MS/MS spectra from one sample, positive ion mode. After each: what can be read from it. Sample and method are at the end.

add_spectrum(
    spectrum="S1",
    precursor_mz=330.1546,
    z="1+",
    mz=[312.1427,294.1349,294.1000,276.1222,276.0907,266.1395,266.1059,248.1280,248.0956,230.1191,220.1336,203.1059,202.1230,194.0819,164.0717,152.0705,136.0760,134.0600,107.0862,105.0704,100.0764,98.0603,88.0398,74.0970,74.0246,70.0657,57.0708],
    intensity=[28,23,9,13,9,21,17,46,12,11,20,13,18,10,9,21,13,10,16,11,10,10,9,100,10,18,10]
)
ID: Likely formula C15H23NO7 ([M+H]+, ion C15H24NO7+). Estimated probability 0.78. RT = 108 s.
Fragment ions: 294.1349: C15H20NO5+ loss of 2 H2O; 266.1395: C14H20NO4+ loss of CH2O2 + H2O; 248.1280: C14H18NO3+ loss of CH6O4; 230.1191: C14H16NO2+; 220.1336: C13H18NO2+; 202.1230: C13H16NO+; 194.0819: C10H12NO3+; 164.0717: C9H10NO2+; 152.0705: C8H10NO2+; 136.0760: C8H10NO+; 134.0600: C8H8NO+; 107.0862: C8H11+; 105.0704: C8H9+; 100.0764: C5H10NO+; 98.0603: C5H8NO+; 88.0398: C3H6NO2+; 74.0970: C4H12N+; 74.0246: C2H4NO2+; 70.0657: C4H8N+; 57.0708: C4H9+

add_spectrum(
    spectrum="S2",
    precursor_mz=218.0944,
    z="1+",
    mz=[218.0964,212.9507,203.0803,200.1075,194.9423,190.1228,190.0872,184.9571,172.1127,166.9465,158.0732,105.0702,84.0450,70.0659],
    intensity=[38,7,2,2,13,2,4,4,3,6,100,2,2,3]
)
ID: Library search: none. Formula candidates: C9H17NO3P+ 0.10. Losses from the precursor: C2H4O2 to 158.0732. RT = 119 s

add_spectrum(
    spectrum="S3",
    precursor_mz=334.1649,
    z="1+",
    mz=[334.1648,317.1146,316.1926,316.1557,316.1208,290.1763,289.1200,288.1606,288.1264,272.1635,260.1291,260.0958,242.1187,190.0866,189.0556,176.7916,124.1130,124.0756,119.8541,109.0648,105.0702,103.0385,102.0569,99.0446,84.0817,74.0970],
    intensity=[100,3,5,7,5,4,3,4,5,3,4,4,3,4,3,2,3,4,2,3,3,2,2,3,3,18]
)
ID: Likely formula C18H23NO5 ([M+H]+, ion C18H24NO5+). Estimated probability 0.84. RT = 125 s.
Possible structures for C18H23NO5 [M+H]+ (probability): COC1=C(C)C(=O)OC1=C1OC2CCCN3C(=O)CCC3C2C1C, p=15%; not listed, p=85%
Fragment ions: 334.1648: precursor; 316.1557: C18H22NO4+ loss of H2O; 290.1763: C17H24NO3+ loss of CO2; 288.1606: C17H22NO3+ loss of CH2O2; 260.1291: C15H18NO3+ loss of C3H6O2; 242.1187: C15H16NO2+ loss of C3H8O3; 190.0866: C11H12NO2+; 189.0556: C11H9O3+; 124.1130: C8H14N+; 124.0756: C7H10NO+; 109.0648: C7H9O+; 105.0702: C8H9+; 103.0385: C4H7O3+; 99.0446: C5H7O2+; 84.0817: C5H10N+; 74.0970: C4H12N+

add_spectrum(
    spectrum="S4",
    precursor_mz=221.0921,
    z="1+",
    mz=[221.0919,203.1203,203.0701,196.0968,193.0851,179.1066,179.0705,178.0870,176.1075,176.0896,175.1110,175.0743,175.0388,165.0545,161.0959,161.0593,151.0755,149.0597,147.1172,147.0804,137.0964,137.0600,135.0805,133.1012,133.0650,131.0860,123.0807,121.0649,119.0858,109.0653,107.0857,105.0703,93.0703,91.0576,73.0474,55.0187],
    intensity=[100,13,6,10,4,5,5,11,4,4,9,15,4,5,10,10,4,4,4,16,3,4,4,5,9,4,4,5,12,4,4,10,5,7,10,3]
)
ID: Tentative composition C11H13N2O3+. Estimated probability 0.60. RT = 132 s.
Fragment ions: 221.0919: precursor; 179.0705: C10H11O3+ loss of CH2N2; 178.0870: C10H12NO2+ loss of HNCO; 175.0388: C10H7O3+ loss of CH6N2; 165.0545: C9H9O3+ loss of C2H4N2; 161.0593: C10H9O2+ loss of CH4N2O; 151.0755: C9H11O2+ loss of C2H2N2O; 149.0597: C9H9O2+ loss of C2H4N2O; 147.0804: C10H11O+ loss of CH2N2O2; 137.0964: C9H13O+ loss of C2N2O2; 137.0600: C8H9O2+ loss of C3H4N2O; 135.0805: C9H11O+ loss of C2H2N2O2; 133.1012: C10H13+ loss of CN2O3; 133.0650: C9H9O+ loss of C2H4N2O2; 131.0860: C10H11+ loss of CH2N2O3; 123.0807: C8H11O+ loss of C3H2N2O2; 121.0649: C8H9O+; 119.0858: C9H11+; 109.0653: C7H9O+; 107.0857: C8H11+; 105.0703: C8H9+; 93.0703: C7H9+; 55.0187: C3H3O+

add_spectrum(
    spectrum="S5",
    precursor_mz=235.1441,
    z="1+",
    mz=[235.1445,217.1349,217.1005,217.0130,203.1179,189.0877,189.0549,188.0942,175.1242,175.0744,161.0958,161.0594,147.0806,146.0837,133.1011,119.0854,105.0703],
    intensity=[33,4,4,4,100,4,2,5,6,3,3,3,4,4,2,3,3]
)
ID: Likely formula C13H18N2O2 ([M+H]+, ion C13H19N2O2+). Estimated probability 0.71. RT = 133 s.
Fragment ions: 235.1445: precursor; 203.1179: C12H15N2O+ loss of CH4O; 175.1242: C11H15N2+ loss of C2H4O2

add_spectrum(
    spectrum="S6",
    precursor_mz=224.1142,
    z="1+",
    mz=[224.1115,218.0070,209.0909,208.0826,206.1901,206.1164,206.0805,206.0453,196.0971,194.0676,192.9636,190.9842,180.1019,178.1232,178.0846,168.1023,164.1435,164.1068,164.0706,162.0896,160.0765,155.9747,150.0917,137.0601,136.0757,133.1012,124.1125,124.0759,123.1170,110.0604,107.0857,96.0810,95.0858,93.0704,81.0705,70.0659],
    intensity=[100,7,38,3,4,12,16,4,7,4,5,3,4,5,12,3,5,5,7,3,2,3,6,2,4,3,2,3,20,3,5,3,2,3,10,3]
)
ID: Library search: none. Formula candidates: C9H22NOS2+ 0.19. Low-mass fragments fit 150.0917 C9H12NO+, 133.1012 C10H13+, 107.0857 C8H11+, 96.0810 C6H10N+, 95.0858 C7H11+. RT = 135 s

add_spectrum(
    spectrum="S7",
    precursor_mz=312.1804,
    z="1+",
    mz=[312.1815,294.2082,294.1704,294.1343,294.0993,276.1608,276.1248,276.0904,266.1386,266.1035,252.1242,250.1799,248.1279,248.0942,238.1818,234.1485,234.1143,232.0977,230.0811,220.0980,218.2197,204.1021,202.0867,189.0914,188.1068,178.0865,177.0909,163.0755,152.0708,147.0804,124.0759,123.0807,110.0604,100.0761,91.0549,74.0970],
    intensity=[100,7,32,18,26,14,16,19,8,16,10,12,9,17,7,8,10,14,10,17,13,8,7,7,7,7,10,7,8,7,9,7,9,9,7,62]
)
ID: Tentative composition C16H26NO5+. Estimated probability 0.84. RT = 136 s.
Fragment ions: 312.1815: precursor; 294.1704: C16H24NO4+ loss of H2O; 276.1608: C16H22NO3+ loss of 2 H2O; 266.1386: C14H20NO4+ loss of C2H6O; 252.1242: C13H18NO4+ loss of C3H8O; 238.1818: C14H24NO2+ loss of C2H2O3; 232.0977: C13H14NO3+ loss of C3H12O2; 178.0865: C10H12NO2+; 177.0909: C11H13O2+; 163.0755: C10H11O2+; 152.0708: C8H10NO2+; 147.0804: C10H11O+; 124.0759: C7H10NO+; 123.0807: C8H11O+; 110.0604: C6H8NO+; 100.0761: C5H10NO+; 91.0549: C7H7+; 74.0970: C4H12N+

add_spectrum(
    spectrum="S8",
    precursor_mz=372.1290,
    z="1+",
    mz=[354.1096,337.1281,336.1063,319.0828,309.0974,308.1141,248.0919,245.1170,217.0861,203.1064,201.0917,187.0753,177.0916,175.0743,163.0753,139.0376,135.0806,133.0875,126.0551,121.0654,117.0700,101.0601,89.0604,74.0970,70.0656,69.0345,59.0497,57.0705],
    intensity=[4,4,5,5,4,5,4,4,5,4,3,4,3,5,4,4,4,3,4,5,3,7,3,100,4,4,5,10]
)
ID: Tentative composition C16H22NO9+. Estimated probability 0.68. RT = 142 s.
Fragment ions: 319.0828: C16H15O7+ loss of 2 H2O + NH3; 308.1141: C15H18NO6+ loss of CH2O2 + H2O; 248.0919: C13H14NO4+; 217.0861: C13H13O3+; 203.1064: C13H15O2+; 163.0753: C10H11O2+; 135.0806: C9H11O+; 126.0551: C6H8NO2+; 121.0654: C8H9O+; 101.0601: C5H9O2+; 74.0970: C4H12N+; 70.0656: C4H8N+; 59.0497: C3H7O+; 57.0705: C4H9+

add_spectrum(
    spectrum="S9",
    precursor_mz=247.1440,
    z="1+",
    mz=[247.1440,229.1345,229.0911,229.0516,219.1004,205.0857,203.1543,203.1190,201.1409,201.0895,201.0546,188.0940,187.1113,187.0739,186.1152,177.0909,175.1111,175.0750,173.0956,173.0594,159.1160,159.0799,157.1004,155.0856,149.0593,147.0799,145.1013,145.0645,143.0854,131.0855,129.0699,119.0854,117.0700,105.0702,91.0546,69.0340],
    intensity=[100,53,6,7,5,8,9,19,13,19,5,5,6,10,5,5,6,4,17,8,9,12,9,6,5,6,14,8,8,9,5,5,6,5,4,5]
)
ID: Tentative composition C14H19N2O2+. A better scan would help confirm this. Estimated probability 0.80. RT = 153 s.
Fragment ions: 247.1440: precursor; 229.1345: C14H17N2O+ loss of H2O; 203.1543: C13H19N2+ loss of CO2; 203.1190: C12H15N2O+ loss of C2H4O; 186.1152: C12H14N2+•; 177.0909: C11H13O2+ loss of C3H6N2; 175.0750: C11H11O2+ loss of C3H8N2; 173.0594: C11H9O2+ loss of C3H10N2; 155.0856: C12H11+ loss of C2H8N2O2; 149.0593: C9H9O2+ loss of C5H10N2; 145.1013: C11H13+; 145.0645: C10H9O+; 143.0854: C11H11+; 131.0855: C10H11+; 129.0699: C10H9+; 119.0854: C9H11+; 117.0700: C9H9+; 105.0702: C8H9+; 91.0546: C7H7+; 69.0340: C4H5O+

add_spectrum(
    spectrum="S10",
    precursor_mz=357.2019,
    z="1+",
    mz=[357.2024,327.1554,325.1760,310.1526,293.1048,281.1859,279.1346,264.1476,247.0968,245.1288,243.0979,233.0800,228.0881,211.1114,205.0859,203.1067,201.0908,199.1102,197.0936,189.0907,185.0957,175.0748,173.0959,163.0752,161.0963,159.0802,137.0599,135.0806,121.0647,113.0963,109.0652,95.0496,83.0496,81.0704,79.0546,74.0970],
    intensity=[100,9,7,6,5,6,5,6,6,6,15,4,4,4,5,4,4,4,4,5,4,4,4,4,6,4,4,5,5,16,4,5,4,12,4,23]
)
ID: Tentative composition C17H29N2O6+. Another ion of the same compound would help confirm this. Estimated probability 0.78. RT = 162 s.
Fragment ions: 357.2024: precursor; 327.1554: C15H23N2O6+ loss of C2H6; 325.1760: C16H25N2O5+ loss of CH4O; 310.1526: C15H22N2O5+•; 281.1859: C15H25N2O3+ loss of C2H4O3; 279.1346: C14H19N2O4+ loss of C3H10O2; 264.1476: C14H20N2O3+•; 247.0968: C14H15O4+; 245.1288: C14H17N2O2+; 243.0979: C10H15N2O5+; 228.0881: C10H14NO5+; 197.0936: C9H13N2O3+; 189.0907: C12H13O2+; 185.0957: C13H13O+; 173.0959: C12H13O+; 163.0752: C10H11O2+; 161.0963: C11H13O+; 159.0802: C11H11O+; 137.0599: C8H9O2+; 135.0806: C9H11O+; 121.0647: C8H9O+; 113.0963: C7H13O+; 109.0652: C7H9O+; 95.0496: C6H7O+; 83.0496: C5H7O+; 81.0704: C6H9+; 79.0546: C6H7+; 74.0970: C4H12N+

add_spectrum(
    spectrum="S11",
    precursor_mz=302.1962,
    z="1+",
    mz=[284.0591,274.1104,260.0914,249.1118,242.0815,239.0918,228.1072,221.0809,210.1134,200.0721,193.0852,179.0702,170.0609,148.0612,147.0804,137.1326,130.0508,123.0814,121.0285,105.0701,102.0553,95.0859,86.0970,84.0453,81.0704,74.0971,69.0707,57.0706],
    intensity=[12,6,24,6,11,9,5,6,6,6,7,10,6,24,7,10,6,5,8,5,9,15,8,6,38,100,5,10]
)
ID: Likely formula C15H27NO5 ([M+H]+, ion C15H28NO5+). Estimated probability 0.80. RT = 166 s.
Fragment ions: 148.0612: C5H10NO4+; 147.0804: C10H11O+; 137.1326: C10H17+; 130.0508: C5H8NO3+; 123.0814: C8H11O+; 121.0285: C7H5O2+; 105.0701: C8H9+; 102.0553: C4H8NO2+; 95.0859: C7H11+; 86.0970: C5H12N+; 84.0453: C4H6NO+; 81.0704: C6H9+; 74.0971: C4H12N+; 69.0707: C5H9+; 57.0706: C4H9+

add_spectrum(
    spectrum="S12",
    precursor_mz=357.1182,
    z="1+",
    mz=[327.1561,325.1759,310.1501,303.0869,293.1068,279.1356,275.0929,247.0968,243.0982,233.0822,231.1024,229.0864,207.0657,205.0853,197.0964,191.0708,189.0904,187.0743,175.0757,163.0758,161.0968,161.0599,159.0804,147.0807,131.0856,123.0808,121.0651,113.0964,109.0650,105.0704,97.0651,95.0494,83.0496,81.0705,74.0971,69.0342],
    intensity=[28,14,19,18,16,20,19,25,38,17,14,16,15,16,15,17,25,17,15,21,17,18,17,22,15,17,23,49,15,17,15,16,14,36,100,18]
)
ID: Tentative composition C16H21O9+. Estimated probability 0.56. RT = 172 s.
Fragment ions: 303.0869: C16H15O6+ loss of 3 H2O; 275.0929: C15H15O5+ loss of CH6O4; 247.0968: C14H15O4+; 233.0822: C13H13O4+; 231.1024: C14H15O3+; 229.0864: C14H13O3+; 207.0657: C11H11O4+; 197.0964: C14H13O+; 191.0708: C11H11O3+; 175.0757: C11H11O2+; 163.0758: C10H11O2+; 161.0968: C11H13O+; 161.0599: C10H9O2+; 159.0804: C11H11O+; 147.0807: C10H11O+; 131.0856: C10H11+; 123.0808: C8H11O+; 121.0651: C8H9O+; 113.0964: C7H13O+; 109.0650: C7H9O+; 105.0704: C8H9+; 97.0651: C6H9O+; 95.0494: C6H7O+; 83.0496: C5H7O+; 81.0705: C6H9+; 69.0342: C4H5O+

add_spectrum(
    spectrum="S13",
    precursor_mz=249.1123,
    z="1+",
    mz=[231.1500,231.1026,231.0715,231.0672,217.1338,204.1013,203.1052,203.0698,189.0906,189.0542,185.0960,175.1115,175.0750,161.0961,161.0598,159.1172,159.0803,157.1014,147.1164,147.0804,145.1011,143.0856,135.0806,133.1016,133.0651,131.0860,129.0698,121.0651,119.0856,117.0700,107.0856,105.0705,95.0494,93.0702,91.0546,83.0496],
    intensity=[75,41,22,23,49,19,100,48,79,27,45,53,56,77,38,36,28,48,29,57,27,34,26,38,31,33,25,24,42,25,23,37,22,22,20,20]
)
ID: Composition C14H17O4+; not identified further. Estimated probability 1.00. RT = 177 s.
Fragment ions: 231.1026: C14H15O3+ loss of H2O; 185.0960: C13H13O+ loss of CH2O2 + H2O; 175.1115: C12H15O+ loss of C2H2O3; 175.0750: C11H11O2+ loss of C3H6O2; 161.0961: C11H13O+ loss of C3H4O3; 161.0598: C10H9O2+ loss of C4H8O2; 159.1172: C12H15+ loss of C2H2O4; 159.0803: C11H11O+ loss of C3H6O3; 157.1014: C12H13+ loss of C2H4O4; 147.1164: C11H15+; 147.0804: C10H11O+; 145.1011: C11H13+; 143.0856: C11H11+; 135.0806: C9H11O+; 133.1016: C10H13+; 133.0651: C9H9O+; 131.0860: C10H11+; 129.0698: C10H9+; 121.0651: C8H9O+; 119.0856: C9H11+; 117.0700: C9H9+; 107.0856: C8H11+; 105.0705: C8H9+; 95.0494: C6H7O+; 93.0702: C7H9+; 91.0546: C7H7+; 83.0496: C5H7O+

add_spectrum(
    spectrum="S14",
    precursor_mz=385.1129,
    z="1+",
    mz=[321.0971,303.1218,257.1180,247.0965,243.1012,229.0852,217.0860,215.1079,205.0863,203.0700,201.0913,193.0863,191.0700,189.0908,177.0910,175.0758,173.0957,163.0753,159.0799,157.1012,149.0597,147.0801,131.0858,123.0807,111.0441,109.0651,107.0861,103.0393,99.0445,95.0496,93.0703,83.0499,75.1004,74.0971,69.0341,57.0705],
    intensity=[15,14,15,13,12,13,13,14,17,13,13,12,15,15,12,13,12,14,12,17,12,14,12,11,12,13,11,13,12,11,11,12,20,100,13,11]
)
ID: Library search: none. No confident formula. Losses from the precursor: CH2O2 + H2O to 321.0971. Low-mass fragments fit 157.1012 C12H13+, 131.0858 C10H11+, 123.0807 C8H11O+, 111.0441 C6H7O2+, 109.0651 C7H9O+, 107.0861 C8H11+, 103.0393 C4H7O3+, 99.0445 C5H7O2+, 95.0496 C6H7O+, 93.0703 C7H9+, 83.0499 C5H7O+, 74.0971 C4H12N+, 69.0341 C4H5O+. RT = 179 s

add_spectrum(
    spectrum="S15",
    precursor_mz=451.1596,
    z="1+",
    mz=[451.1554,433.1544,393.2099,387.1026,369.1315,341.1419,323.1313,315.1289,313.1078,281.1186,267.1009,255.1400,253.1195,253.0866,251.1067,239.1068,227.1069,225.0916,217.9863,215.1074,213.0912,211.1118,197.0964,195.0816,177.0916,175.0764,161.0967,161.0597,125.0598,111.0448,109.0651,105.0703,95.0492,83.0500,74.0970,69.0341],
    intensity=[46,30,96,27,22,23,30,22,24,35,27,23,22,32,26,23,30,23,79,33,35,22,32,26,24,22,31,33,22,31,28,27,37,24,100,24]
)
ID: Tentative composition C22H27O10+. Estimated probability 0.60. RT = 194 s.
Fragment ions: 313.1078: C18H17O5+; 281.1186: C18H17O3+; 253.0866: C16H13O3+; 251.1067: C17H15O2+; 239.1068: C16H15O2+; 227.1069: C15H15O2+; 225.0916: C15H13O2+; 215.1074: C14H15O2+; 213.0912: C14H13O2+; 211.1118: C15H15O+; 197.0964: C14H13O+; 195.0816: C14H11O+; 177.0916: C11H13O2+; 175.0764: C11H11O2+; 161.0967: C11H13O+; 161.0597: C10H9O2+; 125.0598: C7H9O2+; 111.0448: C6H7O2+; 109.0651: C7H9O+; 105.0703: C8H9+; 95.0492: C6H7O+; 83.0500: C5H7O+; 69.0341: C4H5O+

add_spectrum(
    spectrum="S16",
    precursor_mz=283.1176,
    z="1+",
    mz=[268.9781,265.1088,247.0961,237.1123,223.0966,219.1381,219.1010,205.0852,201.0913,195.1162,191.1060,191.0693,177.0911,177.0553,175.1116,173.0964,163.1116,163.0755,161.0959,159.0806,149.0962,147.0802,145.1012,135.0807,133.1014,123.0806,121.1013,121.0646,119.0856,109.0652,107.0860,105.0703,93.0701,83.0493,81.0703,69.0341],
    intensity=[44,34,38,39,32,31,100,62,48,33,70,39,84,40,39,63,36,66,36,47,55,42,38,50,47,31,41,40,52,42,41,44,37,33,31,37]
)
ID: Likely formula C14H18O6 ([M+H]+, ion C14H19O6+). Estimated probability 0.96. RT = 209 s.
Possible structures for C14H18O6 [M+H]+ (probability): CC1CCC2C(=O)C(=O)OC3OC4(C)CCC1C32OO4, p=37%; CC1C(=O)OC2OC3(C)CCC4CC(=O)CC1C42OO3, p=5%; not listed, p=58%
Fragment ions: 265.1088: C14H17O5+ loss of H2O; 237.1123: C13H17O4+ loss of CH2O2; 223.0966: C12H15O4+ loss of C2H4O2; 201.0913: C13H13O2+ loss of CH6O4; 177.0911: C11H13O2+; 177.0553: C10H9O3+; 175.1116: C12H15O+; 173.0964: C12H13O+; 163.1116: C11H15O+; 163.0755: C10H11O2+; 161.0959: C11H13O+; 159.0806: C11H11O+; 149.0962: C10H13O+; 147.0802: C10H11O+; 145.1012: C11H13+; 135.0807: C9H11O+; 133.1014: C10H13+; 123.0806: C8H11O+; 121.1013: C9H13+; 121.0646: C8H9O+; 119.0856: C9H11+; 109.0652: C7H9O+; 107.0860: C8H11+; 105.0703: C8H9+; 93.0701: C7H9+; 83.0493: C5H7O+; 81.0703: C6H9+; 69.0341: C4H5O+

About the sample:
Source given for the study: environmental samples
Instrument: Q Exactive HF
Preparation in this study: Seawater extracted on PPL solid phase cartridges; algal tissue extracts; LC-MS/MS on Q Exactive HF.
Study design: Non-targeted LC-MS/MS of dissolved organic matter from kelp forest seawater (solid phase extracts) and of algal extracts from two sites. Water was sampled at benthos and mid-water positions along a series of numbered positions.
This injection: extract: PPL solid phase extraction; water position: Benthos; setting: kelp forest site 2; material: seawater dissolved organic matter
Data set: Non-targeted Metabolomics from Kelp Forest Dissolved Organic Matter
